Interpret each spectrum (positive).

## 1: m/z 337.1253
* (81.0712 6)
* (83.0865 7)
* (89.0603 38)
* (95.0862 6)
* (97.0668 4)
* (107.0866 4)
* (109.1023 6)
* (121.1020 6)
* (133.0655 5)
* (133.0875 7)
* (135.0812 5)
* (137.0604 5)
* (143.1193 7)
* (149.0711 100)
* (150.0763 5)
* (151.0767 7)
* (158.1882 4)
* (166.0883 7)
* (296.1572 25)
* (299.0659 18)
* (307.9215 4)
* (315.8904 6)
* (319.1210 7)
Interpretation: Low-mass fragments fit 137.0604 C8H9O2+, 121.1020 C9H13+, 95.0862 C7H11+, 89.0603 C4H9O2+. Eluted at 151 s.

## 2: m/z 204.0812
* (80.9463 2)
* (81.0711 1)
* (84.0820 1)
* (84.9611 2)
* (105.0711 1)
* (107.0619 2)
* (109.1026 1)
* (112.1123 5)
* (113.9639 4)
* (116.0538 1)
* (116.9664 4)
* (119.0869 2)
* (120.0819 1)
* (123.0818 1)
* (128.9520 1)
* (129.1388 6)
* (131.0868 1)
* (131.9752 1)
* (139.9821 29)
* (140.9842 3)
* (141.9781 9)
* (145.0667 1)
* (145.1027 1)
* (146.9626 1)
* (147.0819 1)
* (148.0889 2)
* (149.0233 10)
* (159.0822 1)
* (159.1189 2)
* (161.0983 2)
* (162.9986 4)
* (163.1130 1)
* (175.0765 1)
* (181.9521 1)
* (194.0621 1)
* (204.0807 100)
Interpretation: Low-mass fragments fit 112.1123 C7H14N+. Eluted at 151 s.

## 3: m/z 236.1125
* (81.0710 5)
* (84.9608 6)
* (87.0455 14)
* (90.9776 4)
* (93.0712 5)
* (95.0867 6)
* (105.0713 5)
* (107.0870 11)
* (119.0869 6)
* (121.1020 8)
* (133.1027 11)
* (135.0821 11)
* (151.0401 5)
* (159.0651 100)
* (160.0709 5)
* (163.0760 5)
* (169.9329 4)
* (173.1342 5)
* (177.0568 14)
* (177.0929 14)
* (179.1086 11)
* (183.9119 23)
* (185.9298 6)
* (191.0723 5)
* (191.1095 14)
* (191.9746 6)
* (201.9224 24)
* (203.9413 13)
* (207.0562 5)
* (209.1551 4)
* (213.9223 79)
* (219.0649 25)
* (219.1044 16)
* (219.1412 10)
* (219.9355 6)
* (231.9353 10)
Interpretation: Tentative composition C9H18NO6+. Some main peaks are unassigned, so the spectrum may be mixed. Eluted at 152 s.

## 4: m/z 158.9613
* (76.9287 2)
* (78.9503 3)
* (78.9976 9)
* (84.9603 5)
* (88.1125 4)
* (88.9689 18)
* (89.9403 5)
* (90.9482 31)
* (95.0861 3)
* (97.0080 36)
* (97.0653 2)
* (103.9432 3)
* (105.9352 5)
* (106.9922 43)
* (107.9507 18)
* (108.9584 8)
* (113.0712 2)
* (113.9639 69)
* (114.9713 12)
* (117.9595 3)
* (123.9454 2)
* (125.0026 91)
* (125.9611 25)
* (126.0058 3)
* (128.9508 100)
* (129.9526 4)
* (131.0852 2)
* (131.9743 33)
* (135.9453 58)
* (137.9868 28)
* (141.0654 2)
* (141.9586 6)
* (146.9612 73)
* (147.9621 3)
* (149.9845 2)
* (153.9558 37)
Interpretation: Likely inorganic or metal-containing ion. Confidence 0.80. Eluted at 154 s.

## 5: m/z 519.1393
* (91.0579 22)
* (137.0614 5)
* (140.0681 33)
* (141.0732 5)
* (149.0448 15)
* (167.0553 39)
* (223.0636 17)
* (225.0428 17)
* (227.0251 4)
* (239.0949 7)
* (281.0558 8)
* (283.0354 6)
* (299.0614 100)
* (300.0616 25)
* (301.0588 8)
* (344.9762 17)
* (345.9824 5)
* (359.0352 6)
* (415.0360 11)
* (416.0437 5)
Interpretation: Likely siloxane background ion. Confidence 0.95. Eluted at 154 s.

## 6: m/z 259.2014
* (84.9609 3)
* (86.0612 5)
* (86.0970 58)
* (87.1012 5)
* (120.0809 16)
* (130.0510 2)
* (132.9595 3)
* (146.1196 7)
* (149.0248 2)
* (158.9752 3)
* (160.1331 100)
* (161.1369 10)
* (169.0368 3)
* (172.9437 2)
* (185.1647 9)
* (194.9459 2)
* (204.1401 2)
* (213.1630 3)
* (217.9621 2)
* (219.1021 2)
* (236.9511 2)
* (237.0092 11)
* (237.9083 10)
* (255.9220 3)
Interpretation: Tentative formulas, best first: C13H27N2O3+, score 0.39. Low-mass fragments fit 86.0970 C5H12N+. Eluted at 155 s.

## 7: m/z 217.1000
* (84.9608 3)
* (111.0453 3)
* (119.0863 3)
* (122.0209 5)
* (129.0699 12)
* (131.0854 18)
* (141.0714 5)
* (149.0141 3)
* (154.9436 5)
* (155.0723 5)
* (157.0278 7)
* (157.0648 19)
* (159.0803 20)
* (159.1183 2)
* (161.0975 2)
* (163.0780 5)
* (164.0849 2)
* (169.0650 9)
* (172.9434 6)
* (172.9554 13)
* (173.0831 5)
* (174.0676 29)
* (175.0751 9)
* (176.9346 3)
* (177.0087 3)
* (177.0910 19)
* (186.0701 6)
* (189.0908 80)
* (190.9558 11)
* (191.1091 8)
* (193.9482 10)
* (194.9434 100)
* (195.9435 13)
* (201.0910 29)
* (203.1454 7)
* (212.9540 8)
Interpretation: Low-mass fragments fit 129.0699 C10H9+. Eluted at 156 s.

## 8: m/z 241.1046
* (81.0712 2)
* (87.0453 2)
* (93.0714 3)
* (95.0502 2) C6H7O+
* (95.0865 1)
* (99.0452 1)
* (105.0338 29) C7H5O+
* (106.0381 1)
* (107.0869 3)
* (108.0818 1)
* (109.0660 1)
* (109.1026 2)
* (111.0819 1)
* (115.0757 4) C6H11O2+
* (119.0872 1)
* (121.1024 1)
* (123.0817 1)
* (125.0610 1)
* (127.0382 3) C6H7O3+
* (133.1021 1)
* (137.0605 1) C8H9O2+
* (137.0969 1)
* (161.0973 1)
* (163.1127 1)
* (181.0507 1)
* (181.1241 1)
* (194.9433 11)
* (195.1040 1)
* (195.9457 1)
* (197.0141 2)
* (200.2033 1)
* (217.9592 8)
* (219.9586 1)
* (223.0987 1)
* (225.0454 1)
* (241.1044 100) C10H18NaO5+ precursor
Interpretation: Tentative composition C10H18NaO5+. This ion alone may not settle the call. Confidence 0.72. Eluted at 157 s.

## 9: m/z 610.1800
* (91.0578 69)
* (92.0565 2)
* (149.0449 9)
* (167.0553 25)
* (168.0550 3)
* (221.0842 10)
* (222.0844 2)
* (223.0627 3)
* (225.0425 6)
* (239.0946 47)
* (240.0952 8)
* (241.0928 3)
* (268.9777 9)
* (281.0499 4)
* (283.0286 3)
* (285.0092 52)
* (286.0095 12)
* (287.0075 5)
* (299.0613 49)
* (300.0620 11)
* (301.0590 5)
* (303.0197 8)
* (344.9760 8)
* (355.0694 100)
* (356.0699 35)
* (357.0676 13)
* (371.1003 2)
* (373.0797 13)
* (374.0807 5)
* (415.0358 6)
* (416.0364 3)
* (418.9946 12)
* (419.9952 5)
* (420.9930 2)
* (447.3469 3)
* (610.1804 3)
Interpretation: Likely siloxane background ion. Confidence 0.95. Eluted at 158 s.

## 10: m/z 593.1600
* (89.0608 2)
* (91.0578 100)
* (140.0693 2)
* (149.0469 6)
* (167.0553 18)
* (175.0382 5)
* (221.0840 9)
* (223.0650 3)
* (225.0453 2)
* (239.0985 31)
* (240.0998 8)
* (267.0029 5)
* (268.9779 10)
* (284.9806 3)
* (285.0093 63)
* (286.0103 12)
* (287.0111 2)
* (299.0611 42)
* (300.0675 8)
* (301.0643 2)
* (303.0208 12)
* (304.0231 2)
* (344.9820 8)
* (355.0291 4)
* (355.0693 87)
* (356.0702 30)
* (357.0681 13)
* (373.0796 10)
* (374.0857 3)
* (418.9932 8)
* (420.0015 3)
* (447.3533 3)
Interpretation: Likely siloxane background ion. Confidence 0.95. Eluted at 160 s.

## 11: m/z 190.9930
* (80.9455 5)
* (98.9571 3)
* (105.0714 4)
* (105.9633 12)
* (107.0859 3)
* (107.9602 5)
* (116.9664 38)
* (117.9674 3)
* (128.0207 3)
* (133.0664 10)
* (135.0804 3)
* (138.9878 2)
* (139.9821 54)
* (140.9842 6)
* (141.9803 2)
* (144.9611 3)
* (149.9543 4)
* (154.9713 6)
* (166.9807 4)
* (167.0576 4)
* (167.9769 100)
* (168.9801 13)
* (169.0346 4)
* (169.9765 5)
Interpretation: Likely inorganic or metal-containing ion. Confidence 0.80. Eluted at 161 s.

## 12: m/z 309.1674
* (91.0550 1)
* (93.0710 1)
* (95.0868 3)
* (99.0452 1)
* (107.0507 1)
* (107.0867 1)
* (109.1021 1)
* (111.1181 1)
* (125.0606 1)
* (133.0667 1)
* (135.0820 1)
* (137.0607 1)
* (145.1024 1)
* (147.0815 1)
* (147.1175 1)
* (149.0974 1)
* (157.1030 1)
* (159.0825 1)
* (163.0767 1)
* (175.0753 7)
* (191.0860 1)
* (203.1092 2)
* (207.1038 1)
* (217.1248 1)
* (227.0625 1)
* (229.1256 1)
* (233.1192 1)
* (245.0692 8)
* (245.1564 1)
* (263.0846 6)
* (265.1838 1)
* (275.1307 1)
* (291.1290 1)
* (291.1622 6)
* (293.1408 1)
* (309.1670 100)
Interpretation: Low-mass fragments fit 147.1175 C11H15+, 125.0606 C7H9O2+, 109.1021 C8H13+, 91.0550 C7H7+. Eluted at 162 s.

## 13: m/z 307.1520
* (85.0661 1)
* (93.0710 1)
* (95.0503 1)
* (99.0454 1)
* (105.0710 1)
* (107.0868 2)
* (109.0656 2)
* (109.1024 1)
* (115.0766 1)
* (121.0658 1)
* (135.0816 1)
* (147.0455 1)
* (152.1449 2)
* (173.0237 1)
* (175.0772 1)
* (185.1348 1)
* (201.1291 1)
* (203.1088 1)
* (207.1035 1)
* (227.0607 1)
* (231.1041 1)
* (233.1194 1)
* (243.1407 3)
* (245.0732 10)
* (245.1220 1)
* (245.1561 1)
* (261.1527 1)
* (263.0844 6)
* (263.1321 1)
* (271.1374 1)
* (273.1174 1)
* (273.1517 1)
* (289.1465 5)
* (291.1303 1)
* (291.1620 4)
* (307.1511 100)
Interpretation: Tentative composition C15H24NaO5+. This ion alone may not settle the call. Eluted at 162 s.

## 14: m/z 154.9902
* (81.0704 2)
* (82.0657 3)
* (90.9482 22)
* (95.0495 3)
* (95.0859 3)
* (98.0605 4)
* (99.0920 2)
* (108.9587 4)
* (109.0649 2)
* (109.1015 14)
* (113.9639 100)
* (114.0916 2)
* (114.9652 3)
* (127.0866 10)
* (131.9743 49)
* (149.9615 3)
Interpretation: Reads as iron adduct ion (FeC4H7N2O+). Confidence 0.92. Eluted at 162 s.

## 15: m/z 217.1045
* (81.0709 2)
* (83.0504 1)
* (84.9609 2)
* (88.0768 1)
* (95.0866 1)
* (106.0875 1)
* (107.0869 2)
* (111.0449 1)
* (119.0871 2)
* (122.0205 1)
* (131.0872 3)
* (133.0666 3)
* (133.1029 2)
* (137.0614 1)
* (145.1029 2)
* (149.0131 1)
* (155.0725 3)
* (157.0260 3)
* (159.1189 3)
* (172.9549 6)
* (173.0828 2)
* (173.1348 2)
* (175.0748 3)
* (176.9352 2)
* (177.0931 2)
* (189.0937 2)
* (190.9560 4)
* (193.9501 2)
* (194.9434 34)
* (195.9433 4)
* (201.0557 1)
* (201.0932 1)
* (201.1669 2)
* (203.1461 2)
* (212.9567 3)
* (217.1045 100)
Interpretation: Likely inorganic or metal-containing ion. A better scan would help confirm this. Confidence 0.78. Eluted at 163 s.

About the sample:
Species named by the depositors: Homo sapiens
Mass spectrometer: Q Exactive
Preparation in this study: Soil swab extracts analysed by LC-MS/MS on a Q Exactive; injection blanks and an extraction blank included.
Setting: pine forest
Time: 2 days since placement
Health: pre rupture
Treatment: corpse decomposition
Material: soil beneath corpse left hip
Project: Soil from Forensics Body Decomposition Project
